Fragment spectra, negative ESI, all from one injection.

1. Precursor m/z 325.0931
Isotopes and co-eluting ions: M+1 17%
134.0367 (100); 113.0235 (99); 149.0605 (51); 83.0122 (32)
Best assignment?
Likely formula C15H18O8 ([M-H]-, ion C15H17O8-). Confidence 0.72. RT 129 s. CE 57.
Candidates for C15H18O8 [M-H]-, with the chance of each: 4-vinylguaiacol glucuronide, C=Cc1ccc(OC2OC(C(=O)O)C(O)C(O)C2O)c(OC)c1 12%; something else 88%
Peak assignments: 83.0122 C4H3O2-; 113.0235 C5H5O3-; 149.0605 C9H9O2-

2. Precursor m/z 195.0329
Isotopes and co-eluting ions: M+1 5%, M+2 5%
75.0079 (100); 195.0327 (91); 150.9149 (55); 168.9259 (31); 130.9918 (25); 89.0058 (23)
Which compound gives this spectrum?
Tentative composition C6H11O5S-. Confidence 0.72. RT 130 s. CE 57.
Peak assignments: 75.0079 C2H3O3-; 89.0058 C3H5OS-; 195.0327 C6H11O5S- (precursor)

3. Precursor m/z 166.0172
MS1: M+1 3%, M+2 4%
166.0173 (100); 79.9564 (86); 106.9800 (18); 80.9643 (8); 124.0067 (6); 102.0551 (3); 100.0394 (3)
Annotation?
Likely inorganic or metal-containing ion. Confidence 0.80. RT 133 s. CE 57.

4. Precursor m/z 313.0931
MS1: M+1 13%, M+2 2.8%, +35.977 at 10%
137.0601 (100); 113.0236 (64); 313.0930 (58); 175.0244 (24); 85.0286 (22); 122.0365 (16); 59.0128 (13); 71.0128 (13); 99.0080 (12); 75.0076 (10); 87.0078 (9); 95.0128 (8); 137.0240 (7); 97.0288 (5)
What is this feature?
Tentative composition C14H17O8-. Confidence 0.89. RT 134 s. CE 57.
Peak assignments: 59.0128 C2H3O2-; 71.0128 C3H3O2-; 75.0076 C2H3O3-; 85.0286 C4H5O2-; 87.0078 C3H3O3-; 95.0128 C5H3O2-; 97.0288 C5H5O2-; 99.0080 C4H3O3-; 113.0236 C5H5O3-; 137.0240 C7H5O3-; 137.0601 C8H9O2-; 175.0244 C6H7O6-; 313.0930 C14H17O8- (precursor)

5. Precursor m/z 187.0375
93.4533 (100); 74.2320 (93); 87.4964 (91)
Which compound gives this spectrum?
Tentative composition C5H5N4O4-. What was isolated is the M+2 isotope of that ion. RT 134 s. CE 57.

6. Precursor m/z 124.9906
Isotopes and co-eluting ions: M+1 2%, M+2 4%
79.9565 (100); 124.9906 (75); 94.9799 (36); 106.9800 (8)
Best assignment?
[M-H]- of C2H6O4S, probably Isethionic acid, O=S(=O)(O)CCO. Likely class: Organic sulfonic acids and derivatives. Confidence 0.89. RT 135 s. CE 57.
Candidates for C2H6O4S [M-H]-, with the chance of each: Isethionic acid, O=S(=O)(O)CCO 89%; something else 11%
Peak assignments: 94.9799 CH3O3S- (loss of CH2O); 106.9800 C2H3O3S- (loss of H2O); 124.9906 C2H5O4S- (precursor)

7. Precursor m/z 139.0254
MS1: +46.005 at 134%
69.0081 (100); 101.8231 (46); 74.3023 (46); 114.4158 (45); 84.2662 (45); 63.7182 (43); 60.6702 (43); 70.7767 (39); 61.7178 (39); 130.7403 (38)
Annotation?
Tentative composition C4H3N4O2-. Another ion of the same compound would help confirm this. Some main peaks are unassigned, so the spectrum may be mixed. RT 136 s. CE 57.

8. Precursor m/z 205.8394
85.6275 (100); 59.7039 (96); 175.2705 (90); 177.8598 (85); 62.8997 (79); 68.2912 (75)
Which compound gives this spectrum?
Likely inorganic or metal-containing ion. A better scan would help confirm this. Confidence 0.74. RT 138 s. CE 57.

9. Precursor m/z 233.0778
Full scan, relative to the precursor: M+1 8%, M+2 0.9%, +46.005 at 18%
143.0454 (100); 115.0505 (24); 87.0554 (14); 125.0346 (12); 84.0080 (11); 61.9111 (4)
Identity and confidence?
Tentatively O=CNCC(=O)NC1OC(CO)C(O)C1O (C8H14N2O6, [M-H]-). Likely class: Carboxylic acids and derivatives. Confidence 0.54. RT 138 s. CE 57.
Candidates for C8H14N2O6 [M-H]-, with the chance of each: O=CNCC(=O)NC1OC(CO)C(O)C1O 54%; NC(=O)CN(C=O)C1OC(CO)C(O)C1O 3%; O=CNCC(=O)NC1OCC(O)C(O)C1O (in silico) 3%; something else 40%
Peak assignments: 84.0080 C3H2NO2-; 87.0554 C3H7N2O-; 115.0505 C4H7N2O2-; 125.0346 C5H5N2O2-; 143.0454 C5H7N2O3- (loss of C3H6O3)

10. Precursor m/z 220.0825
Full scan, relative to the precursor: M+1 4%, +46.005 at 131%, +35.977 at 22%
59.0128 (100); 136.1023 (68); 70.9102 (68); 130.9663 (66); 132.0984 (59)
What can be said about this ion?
Tentative composition C8H14NO6-. Some main peaks are unassigned, so the spectrum may be mixed. RT 142 s. CE 57.

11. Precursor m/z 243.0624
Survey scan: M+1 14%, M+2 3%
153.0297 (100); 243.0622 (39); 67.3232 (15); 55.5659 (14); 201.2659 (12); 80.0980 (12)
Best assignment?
[M-H]- of C9H12N2O6, probably Pseudouridine, O=c1[nH]cc(C2OC(CO)C(O)C2O)c(=O)[nH]1. Likely class: Nucleoside and nucleotide analogues. A better scan would help confirm this. Confidence 0.88. RT 144 s. CE 57.
Candidates for C9H12N2O6 [M-H]-, with the chance of each: Pseudouridine, O=c1[nH]cc(C2OC(CO)C(O)C2O)c(=O)[nH]1 88%; something else 12%
Peak assignments: 153.0297 C6H5N2O3- (loss of C3H6O3); 243.0622 C9H11N2O6- (precursor)

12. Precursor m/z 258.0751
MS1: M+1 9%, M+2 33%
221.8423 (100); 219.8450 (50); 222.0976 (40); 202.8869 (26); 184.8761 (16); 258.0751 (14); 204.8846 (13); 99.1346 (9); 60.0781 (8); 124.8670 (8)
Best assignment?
Likely inorganic or metal-containing ion. Confidence 0.80. RT 145 s. CE 57.

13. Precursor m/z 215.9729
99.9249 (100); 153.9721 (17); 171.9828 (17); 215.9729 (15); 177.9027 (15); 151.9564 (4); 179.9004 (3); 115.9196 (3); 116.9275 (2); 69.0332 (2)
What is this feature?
Likely inorganic or metal-containing ion. Confidence 0.65. RT 146 s. CE 57.

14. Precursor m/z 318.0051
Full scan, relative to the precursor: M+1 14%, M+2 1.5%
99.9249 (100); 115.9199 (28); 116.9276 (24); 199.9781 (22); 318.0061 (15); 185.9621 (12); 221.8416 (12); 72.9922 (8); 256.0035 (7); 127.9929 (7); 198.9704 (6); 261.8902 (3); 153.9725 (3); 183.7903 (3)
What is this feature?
Likely inorganic or metal-containing ion. Confidence 0.80. RT 146 s. CE 57.

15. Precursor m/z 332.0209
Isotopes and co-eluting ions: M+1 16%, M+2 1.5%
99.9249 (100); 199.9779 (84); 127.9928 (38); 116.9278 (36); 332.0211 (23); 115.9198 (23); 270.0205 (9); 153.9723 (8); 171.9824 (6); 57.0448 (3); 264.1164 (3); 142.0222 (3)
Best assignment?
Likely inorganic or metal-containing ion. Confidence 0.65. RT 146 s. CE 57.

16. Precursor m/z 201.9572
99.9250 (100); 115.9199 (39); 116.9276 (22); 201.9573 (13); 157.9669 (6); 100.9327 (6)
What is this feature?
Likely metal adduct ion. Confidence 0.65. RT 146 s. CE 57.

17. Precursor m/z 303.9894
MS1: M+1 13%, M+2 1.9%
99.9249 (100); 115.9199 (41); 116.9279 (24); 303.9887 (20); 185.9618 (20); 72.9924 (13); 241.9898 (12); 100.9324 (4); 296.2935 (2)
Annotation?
Likely inorganic or metal-containing ion. Confidence 0.65. RT 146 s. CE 57.

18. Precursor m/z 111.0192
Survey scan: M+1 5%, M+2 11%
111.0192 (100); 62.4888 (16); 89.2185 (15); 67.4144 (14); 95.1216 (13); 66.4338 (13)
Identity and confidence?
Ion formula C4H3N2O2-; adduct and structure open. May be an in-source fragment. RT 148 s. CE 57.

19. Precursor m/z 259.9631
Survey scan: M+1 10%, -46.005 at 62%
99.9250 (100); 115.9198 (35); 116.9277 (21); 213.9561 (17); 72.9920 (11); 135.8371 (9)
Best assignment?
Likely inorganic or metal-containing ion. Confidence 0.65. RT 148 s. CE 57.

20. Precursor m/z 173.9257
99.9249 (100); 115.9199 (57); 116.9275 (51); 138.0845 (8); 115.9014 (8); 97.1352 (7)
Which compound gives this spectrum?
Likely metal adduct ion. Confidence 0.86. RT 148 s. CE 57.

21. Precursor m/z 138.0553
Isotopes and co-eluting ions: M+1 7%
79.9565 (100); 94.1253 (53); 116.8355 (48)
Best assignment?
Tentative composition C7H8NO2-. RT 149 s. CE 57.

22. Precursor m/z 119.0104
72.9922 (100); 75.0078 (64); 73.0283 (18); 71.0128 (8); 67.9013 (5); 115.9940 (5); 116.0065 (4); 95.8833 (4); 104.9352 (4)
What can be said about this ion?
No formula scored well. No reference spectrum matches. The spectrum may be mixed. RT 149 s. CE 57.

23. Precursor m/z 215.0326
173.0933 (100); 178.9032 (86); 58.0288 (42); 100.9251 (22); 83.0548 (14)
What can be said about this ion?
Tentative composition C5H12O7P-. Some main peaks are unassigned, so the spectrum may be mixed. The spectrum may be mixed. RT 150 s. CE 57.

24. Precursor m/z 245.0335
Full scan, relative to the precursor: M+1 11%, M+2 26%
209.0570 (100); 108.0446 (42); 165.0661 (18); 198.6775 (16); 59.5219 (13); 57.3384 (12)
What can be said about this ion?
Likely formula C9H10N2O4 ([M+Cl]-, ion C9H10ClN2O4-). Likely class: Carboxylic acids and derivatives. Another ion of the same compound would help confirm this. Confidence 0.92. RT 150 s. CE 57.
Peak assignments: 108.0446 C6H6NO-; 165.0661 C8H9N2O2- (loss of CHClO2); 209.0570 C9H9N2O4- (loss of HCl)

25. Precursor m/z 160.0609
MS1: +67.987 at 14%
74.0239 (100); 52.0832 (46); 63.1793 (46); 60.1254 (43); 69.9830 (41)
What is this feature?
Tentative composition C6H10NO4-. Some main peaks are unassigned, so the spectrum may be mixed. RT 151 s. CE 57.

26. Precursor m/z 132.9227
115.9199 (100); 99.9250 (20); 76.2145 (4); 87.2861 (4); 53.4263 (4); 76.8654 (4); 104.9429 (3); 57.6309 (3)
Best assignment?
Reads as iron adduct ion (FeCHO4-). A better scan would help confirm this. Confidence 0.91. RT 153 s. CE 57.

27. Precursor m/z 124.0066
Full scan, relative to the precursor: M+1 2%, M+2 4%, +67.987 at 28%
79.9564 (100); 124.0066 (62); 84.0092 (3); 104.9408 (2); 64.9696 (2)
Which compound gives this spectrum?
Tentatively Taurine, NCCS(=O)(=O)O (C2H7NO3S, [M-H]-). Likely class: Organic sulfonic acids and derivatives. Confidence 0.68. RT 153 s. CE 57.
Candidates for C2H7NO3S [M-H]-, with the chance of each: Taurine, NCCS(=O)(=O)O 68%; something else 32%

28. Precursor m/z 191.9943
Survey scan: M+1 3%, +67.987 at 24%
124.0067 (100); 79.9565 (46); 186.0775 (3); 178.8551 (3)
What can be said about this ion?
Tentatively Taurine, NCCS(=O)(=O)O (C2H7NO3S, [M-H+HCOONa]-). Another ion of the same compound would help confirm this. Confidence 0.57. RT 154 s. CE 57.
Peak assignments: 124.0067 C2H6NO3S- (loss of CHNaO2)

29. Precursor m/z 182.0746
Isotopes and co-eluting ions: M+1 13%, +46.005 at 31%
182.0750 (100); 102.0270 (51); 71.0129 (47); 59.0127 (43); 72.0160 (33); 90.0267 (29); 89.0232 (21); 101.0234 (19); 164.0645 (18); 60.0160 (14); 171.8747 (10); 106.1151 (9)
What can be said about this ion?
Ion formula C6H13O6-; adduct and structure open. What was isolated is the M+1 isotope of that ion. RT 155 s. CE 57.

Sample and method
MS platform: Thermo Q Exactive HF hybrid Orbitrap
Medium: Brain Heart Infusion
Run type: medium control
Material: bacterial growth medium
Sample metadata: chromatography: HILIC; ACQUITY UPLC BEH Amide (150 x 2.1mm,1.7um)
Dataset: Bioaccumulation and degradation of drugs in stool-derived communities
